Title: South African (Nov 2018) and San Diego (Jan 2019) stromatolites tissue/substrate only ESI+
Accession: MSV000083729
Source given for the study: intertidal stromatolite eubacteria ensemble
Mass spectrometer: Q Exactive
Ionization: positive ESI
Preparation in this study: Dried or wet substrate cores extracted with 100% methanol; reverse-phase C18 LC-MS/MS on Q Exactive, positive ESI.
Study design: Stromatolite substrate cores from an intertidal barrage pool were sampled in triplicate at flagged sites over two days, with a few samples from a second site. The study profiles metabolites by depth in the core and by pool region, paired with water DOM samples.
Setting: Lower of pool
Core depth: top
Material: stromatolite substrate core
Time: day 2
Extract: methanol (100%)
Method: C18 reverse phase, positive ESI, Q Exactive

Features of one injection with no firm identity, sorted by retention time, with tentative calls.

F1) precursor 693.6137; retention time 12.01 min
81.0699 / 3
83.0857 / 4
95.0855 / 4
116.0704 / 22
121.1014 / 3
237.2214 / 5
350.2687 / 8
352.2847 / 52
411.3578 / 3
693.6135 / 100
Candidate ion formulas, none certain: C42H81N2O5+ 0.69. Under C42H81N2O5+: assigned ions: 411.3578 C24H47N2O3+, 352.2847 C21H38NO3+, 350.2687 C21H36NO3+, 237.2214 C16H29O+, 121.1014 C9H13+, 116.0704 C5H10NO2+, 95.0855 C7H11+, 83.0857 C6H11+, 81.0699 C6H9+.

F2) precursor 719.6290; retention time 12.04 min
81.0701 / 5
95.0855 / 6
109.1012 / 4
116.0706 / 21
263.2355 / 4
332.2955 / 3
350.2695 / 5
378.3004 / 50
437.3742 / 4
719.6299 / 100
Tentative composition C44H83N2O5+.
Peaks: 719.6299 C44H83N2O5+ precursor | 437.3742 C26H49N2O3+ | 378.3004 C23H40NO3+ | 350.2695 C21H36NO3+ | 332.2955 C22H38NO+ | 116.0706 C5H10NO2+ | 109.1012 C8H13+ | 95.0855 C7H11+ | 81.0701 C6H9+

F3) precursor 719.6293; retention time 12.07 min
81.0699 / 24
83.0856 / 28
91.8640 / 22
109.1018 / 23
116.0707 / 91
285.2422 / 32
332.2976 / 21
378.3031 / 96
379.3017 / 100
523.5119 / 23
Small ions: 116.0707 C5H10NO2+, 109.1018 C8H13+, 83.0856 C6H11+, 81.0699 C6H9+.

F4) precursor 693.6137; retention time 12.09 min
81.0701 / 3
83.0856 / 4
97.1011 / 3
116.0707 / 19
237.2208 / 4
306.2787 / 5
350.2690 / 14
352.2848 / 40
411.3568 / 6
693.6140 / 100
Candidate ion formulas, none certain: C42H81N2O5+ 0.69. Under C42H81N2O5+: peaks explained: 411.3568 C24H47N2O3+, 352.2848 C21H38NO3+, 350.2690 C21H36NO3+, 306.2787 C20H36NO+, 237.2208 C16H29O+, 116.0707 C5H10NO2+, 97.1011 C7H13+, 83.0856 C6H11+, 81.0701 C6H9+.

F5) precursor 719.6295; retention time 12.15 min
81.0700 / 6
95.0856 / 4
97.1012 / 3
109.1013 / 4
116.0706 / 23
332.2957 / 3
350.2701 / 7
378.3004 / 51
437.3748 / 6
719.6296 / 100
Tentative composition C44H83N2O5+.
Peaks: 719.6296 C44H83N2O5+ precursor | 437.3748 C26H49N2O3+ | 378.3004 C23H40NO3+ | 350.2701 C21H36NO3+ | 332.2957 C22H38NO+ | 116.0706 C5H10NO2+ | 109.1013 C8H13+ | 97.1012 C7H13+ | 95.0856 C7H11+ | 81.0700 C6H9+

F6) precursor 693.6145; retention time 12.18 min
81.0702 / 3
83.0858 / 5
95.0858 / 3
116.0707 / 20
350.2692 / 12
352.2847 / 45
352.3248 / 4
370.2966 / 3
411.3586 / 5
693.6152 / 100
Candidate ion formulas, none certain: C42H81N2O5+ 0.79. Under C42H81N2O5+: fragment formulas: 411.3586 C24H47N2O3+, 370.2966 C21H40NO4+, 352.2847 C21H38NO3+, 350.2692 C21H36NO3+, 116.0707 C5H10NO2+, 95.0858 C7H11+, 83.0858 C6H11+, 81.0702 C6H9+.

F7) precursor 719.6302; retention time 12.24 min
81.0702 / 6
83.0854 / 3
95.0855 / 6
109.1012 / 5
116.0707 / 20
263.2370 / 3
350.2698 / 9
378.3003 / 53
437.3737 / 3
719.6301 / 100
Tentative composition C44H83N2O5+.
Peaks: 719.6301 C44H83N2O5+ precursor | 437.3737 C26H49N2O3+ | 378.3003 C23H40NO3+ | 350.2698 C21H36NO3+ | 263.2370 C18H31O+ | 116.0707 C5H10NO2+ | 109.1012 C8H13+ | 95.0855 C7H11+ | 83.0854 C6H11+ | 81.0702 C6H9+

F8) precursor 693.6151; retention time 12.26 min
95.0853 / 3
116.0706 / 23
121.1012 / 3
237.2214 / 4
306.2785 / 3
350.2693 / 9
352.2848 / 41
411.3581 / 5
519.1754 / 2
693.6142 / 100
Candidate ion formulas, none certain: C42H81N2O5+ 0.76. Under C42H81N2O5+: fragments: 411.3581 C24H47N2O3+, 352.2848 C21H38NO3+, 350.2693 C21H36NO3+, 306.2785 C20H36NO+, 237.2214 C16H29O+, 121.1012 C9H13+, 116.0706 C5H10NO2+, 95.0853 C7H11+.

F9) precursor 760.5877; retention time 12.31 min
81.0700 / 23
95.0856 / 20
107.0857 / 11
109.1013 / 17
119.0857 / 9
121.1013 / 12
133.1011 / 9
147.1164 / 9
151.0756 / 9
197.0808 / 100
Tentative composition C49H78NO5+. This spectrum alone may not be enough to confirm it.
Peaks: 197.0808 C10H13O4+ | 151.0756 C9H11O2+ | 147.1164 C11H15+ | 133.1011 C10H13+ | 121.1013 C9H13+ | 119.0857 C9H11+ | 109.1013 C8H13+ | 107.0857 C8H11+ | 95.0856 C7H11+ | 81.0700 C6H9+

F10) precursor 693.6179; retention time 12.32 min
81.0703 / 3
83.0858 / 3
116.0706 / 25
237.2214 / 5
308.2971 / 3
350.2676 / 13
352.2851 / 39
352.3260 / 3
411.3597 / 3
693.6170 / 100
Small ions: 116.0706 C5H10NO2+, 83.0858 C6H11+, 81.0703 C6H9+.

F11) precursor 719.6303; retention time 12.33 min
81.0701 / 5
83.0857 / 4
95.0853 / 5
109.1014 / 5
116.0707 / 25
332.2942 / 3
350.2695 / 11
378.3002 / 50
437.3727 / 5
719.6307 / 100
Tentative composition C44H83N2O5+.
Peaks: 719.6307 C44H83N2O5+ precursor | 437.3727 C26H49N2O3+ | 378.3002 C23H40NO3+ | 350.2695 C21H36NO3+ | 332.2942 C22H38NO+ | 116.0707 C5H10NO2+ | 109.1014 C8H13+ | 95.0853 C7H11+ | 83.0857 C6H11+ | 81.0701 C6H9+

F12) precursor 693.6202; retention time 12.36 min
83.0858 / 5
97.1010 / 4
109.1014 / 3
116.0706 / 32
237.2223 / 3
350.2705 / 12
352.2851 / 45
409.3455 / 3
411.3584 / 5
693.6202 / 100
Small ions: 116.0706 C5H10NO2+, 109.1014 C8H13+, 97.1010 C7H13+, 83.0858 C6H11+.

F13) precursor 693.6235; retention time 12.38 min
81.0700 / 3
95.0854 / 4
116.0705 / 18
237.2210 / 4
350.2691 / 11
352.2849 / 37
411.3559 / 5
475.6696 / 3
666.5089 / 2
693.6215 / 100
Small ions: 116.0705 C5H10NO2+, 95.0854 C7H11+, 81.0700 C6H9+.

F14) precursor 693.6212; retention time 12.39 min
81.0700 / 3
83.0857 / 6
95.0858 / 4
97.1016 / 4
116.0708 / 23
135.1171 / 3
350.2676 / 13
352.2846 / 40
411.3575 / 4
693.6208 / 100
Small ions: 135.1171 C10H15+, 116.0708 C5H10NO2+, 97.1016 C7H13+, 95.0858 C7H11+, 83.0857 C6H11+, 81.0700 C6H9+.

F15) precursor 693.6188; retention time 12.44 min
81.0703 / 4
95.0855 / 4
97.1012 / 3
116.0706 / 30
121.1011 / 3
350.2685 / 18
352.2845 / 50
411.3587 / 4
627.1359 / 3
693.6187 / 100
Small ions: 121.1011 C9H13+, 116.0706 C5H10NO2+, 97.1012 C7H13+, 95.0855 C7H11+, 81.0703 C6H9+.

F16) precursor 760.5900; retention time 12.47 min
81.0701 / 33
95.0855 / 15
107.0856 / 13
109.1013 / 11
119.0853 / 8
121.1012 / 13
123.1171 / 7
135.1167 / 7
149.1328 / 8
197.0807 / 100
Small ions: 149.1328 C11H17+, 135.1167 C10H15+, 123.1171 C9H15+, 121.1012 C9H13+, 119.0853 C9H11+, 109.1013 C8H13+, 107.0856 C8H11+, 95.0855 C7H11+, 81.0701 C6H9+.

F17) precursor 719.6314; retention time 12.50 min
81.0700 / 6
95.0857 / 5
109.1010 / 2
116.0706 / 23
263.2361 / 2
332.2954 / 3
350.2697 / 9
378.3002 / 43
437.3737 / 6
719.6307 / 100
Tentative composition C44H83N2O5+.
Peaks: 719.6307 C44H83N2O5+ precursor | 437.3737 C26H49N2O3+ | 378.3002 C23H40NO3+ | 350.2697 C21H36NO3+ | 332.2954 C22H38NO+ | 263.2361 C18H31O+ | 116.0706 C5H10NO2+ | 109.1010 C8H13+ | 95.0857 C7H11+ | 81.0700 C6H9+

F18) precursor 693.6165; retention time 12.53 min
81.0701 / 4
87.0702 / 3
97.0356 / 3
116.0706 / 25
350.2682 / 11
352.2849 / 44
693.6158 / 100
Small ions: 116.0706 C5H10NO2+, 81.0701 C6H9+. Candidate ion formulas, none certain: C42H81N2O5+ 0.14.

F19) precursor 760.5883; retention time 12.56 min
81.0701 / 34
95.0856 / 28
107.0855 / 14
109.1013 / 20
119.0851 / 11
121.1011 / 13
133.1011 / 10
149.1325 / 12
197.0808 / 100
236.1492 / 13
Tentative composition C49H78NO5+. This spectrum alone may not be enough to confirm it.
Peaks: 236.1492 C10H22NO5+ | 197.0808 C10H13O4+ | 149.1325 C11H17+ | 133.1011 C10H13+ | 121.1011 C9H13+ | 119.0851 C9H11+ | 109.1013 C8H13+ | 107.0855 C8H11+ | 95.0856 C7H11+ | 81.0701 C6H9+

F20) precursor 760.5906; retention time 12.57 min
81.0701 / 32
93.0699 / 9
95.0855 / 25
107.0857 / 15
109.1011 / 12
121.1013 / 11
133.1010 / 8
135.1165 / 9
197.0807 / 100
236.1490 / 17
Small ions: 135.1165 C10H15+, 133.1010 C10H13+, 121.1013 C9H13+, 109.1011 C8H13+, 107.0857 C8H11+, 95.0855 C7H11+, 93.0699 C7H9+, 81.0701 C6H9+.

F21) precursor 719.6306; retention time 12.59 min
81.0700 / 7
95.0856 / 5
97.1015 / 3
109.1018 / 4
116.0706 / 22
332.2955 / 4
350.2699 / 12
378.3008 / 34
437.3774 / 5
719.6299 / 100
Tentative composition C44H83N2O5+.
Peaks: 719.6299 C44H83N2O5+ precursor | 378.3008 C23H40NO3+ | 350.2699 C21H36NO3+ | 332.2955 C22H38NO+ | 116.0706 C5H10NO2+ | 109.1018 C8H13+ | 97.1015 C7H13+ | 95.0856 C7H11+ | 81.0700 C6H9+

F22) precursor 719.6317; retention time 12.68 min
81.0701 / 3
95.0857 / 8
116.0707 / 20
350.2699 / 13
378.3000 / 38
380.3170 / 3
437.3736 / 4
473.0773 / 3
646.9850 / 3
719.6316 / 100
Small ions: 116.0707 C5H10NO2+, 95.0857 C7H11+, 81.0701 C6H9+. Candidate ion formulas, none certain: C44H83N2O5+ 0.36.

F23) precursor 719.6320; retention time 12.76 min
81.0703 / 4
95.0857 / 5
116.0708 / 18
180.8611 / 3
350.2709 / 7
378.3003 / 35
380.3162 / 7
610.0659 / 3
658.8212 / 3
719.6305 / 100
Small ions: 116.0708 C5H10NO2+, 95.0857 C7H11+, 81.0703 C6H9+. Candidate ion formulas, none certain: C44H83N2O5+ 0.18.

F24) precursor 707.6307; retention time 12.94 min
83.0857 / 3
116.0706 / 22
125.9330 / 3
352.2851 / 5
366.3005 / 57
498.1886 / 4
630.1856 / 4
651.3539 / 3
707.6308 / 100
Small ions: 116.0706 C5H10NO2+, 83.0857 C6H11+. Candidate ion formulas, none certain: C43H83N2O5+ 0.46.

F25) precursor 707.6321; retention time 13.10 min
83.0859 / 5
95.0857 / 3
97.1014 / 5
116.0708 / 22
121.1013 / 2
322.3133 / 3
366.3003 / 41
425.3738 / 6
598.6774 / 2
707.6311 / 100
Small ions: 121.1013 C9H13+, 116.0708 C5H10NO2+, 97.1014 C7H13+, 95.0857 C7H11+, 83.0859 C6H11+. Candidate ion formulas, none certain: C43H83N2O5+ 0.17.

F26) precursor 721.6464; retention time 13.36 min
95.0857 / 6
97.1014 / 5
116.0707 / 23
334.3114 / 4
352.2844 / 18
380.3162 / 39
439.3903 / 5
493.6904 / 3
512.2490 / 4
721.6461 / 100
Candidate ion formulas, none certain: C44H85N2O5+ 0.70. Under C44H85N2O5+: fragment formulas: 439.3903 C26H51N2O3+, 380.3162 C23H42NO3+, 352.2844 C21H38NO3+, 334.3114 C22H40NO+, 116.0707 C5H10NO2+, 97.1014 C7H13+, 95.0857 C7H11+.

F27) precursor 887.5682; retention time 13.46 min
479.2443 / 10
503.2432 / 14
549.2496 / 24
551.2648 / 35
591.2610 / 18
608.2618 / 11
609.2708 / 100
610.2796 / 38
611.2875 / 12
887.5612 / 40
Tentative composition C55H75N4O6+.
Peaks: 887.5612 C55H75N4O6+ precursor | 611.2875 C35H39N4O6+ | 610.2796 C35H38N4O6+• | 609.2708 C35H37N4O6+ | 608.2618 C35H36N4O6+• | 591.2610 C35H35N4O5+ | 551.2648 C33H35N4O4+ | 549.2496 C33H33N4O4+
Ranked candidates for C55H74N4O6 [M+H]+: Bacteriochlorophyll B, CC=C1c2cc3[nH]c4c(c3C)C(=O)C(C(=O)OC)c4c3nc(cc4[nH]c(cc(n2)C1C)c(C(C)=O)c4C)C(C)C3CCC(=O)OCC=C(C)CCCC(C)CCCC(C)CCCC(C)C 0.30 | other 0.70

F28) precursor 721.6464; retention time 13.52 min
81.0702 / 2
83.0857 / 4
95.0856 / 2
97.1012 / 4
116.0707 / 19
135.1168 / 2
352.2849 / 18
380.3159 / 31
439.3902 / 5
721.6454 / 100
Candidate ion formulas, none certain: C44H85N2O5+ 0.59. Under C44H85N2O5+: main product ions: 439.3902 C26H51N2O3+, 380.3159 C23H42NO3+, 352.2849 C21H38NO3+, 135.1168 C10H15+, 116.0707 C5H10NO2+, 97.1012 C7H13+, 95.0856 C7H11+, 83.0857 C6H11+, 81.0702 C6H9+.

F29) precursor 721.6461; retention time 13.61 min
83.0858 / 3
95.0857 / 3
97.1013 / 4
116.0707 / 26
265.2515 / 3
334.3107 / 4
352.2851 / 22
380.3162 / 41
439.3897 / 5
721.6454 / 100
Candidate ion formulas, none certain: C44H85N2O5+ 0.58. Under C44H85N2O5+: assigned ions: 439.3897 C26H51N2O3+, 380.3162 C23H42NO3+, 352.2851 C21H38NO3+, 334.3107 C22H40NO+, 116.0707 C5H10NO2+, 97.1013 C7H13+, 95.0857 C7H11+, 83.0858 C6H11+.

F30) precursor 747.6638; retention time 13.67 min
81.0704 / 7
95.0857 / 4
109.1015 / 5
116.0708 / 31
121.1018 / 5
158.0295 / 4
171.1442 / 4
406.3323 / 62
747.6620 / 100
Small ions: 121.1018 C9H13+, 116.0708 C5H10NO2+, 109.1015 C8H13+, 95.0857 C7H11+, 81.0704 C6H9+. Candidate ion formulas, none certain: C46H87N2O5+ 0.12.

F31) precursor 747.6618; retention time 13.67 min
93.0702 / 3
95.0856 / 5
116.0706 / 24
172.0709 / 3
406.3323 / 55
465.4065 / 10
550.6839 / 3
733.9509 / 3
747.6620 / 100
Candidate ion formulas, none certain: C46H87N2O5+ 0.75. Under C46H87N2O5+: fragment formulas: 465.4065 C28H53N2O3+, 406.3323 C25H44NO3+, 116.0706 C5H10NO2+, 95.0856 C7H11+, 93.0702 C7H9+.

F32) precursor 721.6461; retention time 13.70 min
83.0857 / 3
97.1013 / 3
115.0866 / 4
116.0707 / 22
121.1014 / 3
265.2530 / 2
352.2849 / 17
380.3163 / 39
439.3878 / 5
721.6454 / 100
Candidate ion formulas, none certain: C44H85N2O5+ 0.50. Under C44H85N2O5+: fragments: 439.3878 C26H51N2O3+, 380.3163 C23H42NO3+, 352.2849 C21H38NO3+, 265.2530 C18H33O+, 121.1014 C9H13+, 116.0707 C5H10NO2+, 115.0866 C5H11N2O+, 97.1013 C7H13+, 83.0857 C6H11+.

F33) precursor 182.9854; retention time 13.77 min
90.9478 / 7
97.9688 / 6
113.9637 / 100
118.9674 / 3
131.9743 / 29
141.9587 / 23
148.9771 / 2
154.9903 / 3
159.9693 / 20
Reads as inorganic or metal-containing ion.

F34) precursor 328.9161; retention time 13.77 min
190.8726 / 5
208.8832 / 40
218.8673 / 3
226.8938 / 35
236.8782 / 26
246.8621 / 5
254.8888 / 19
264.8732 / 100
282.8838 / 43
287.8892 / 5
Reads as inorganic or metal-containing ion.
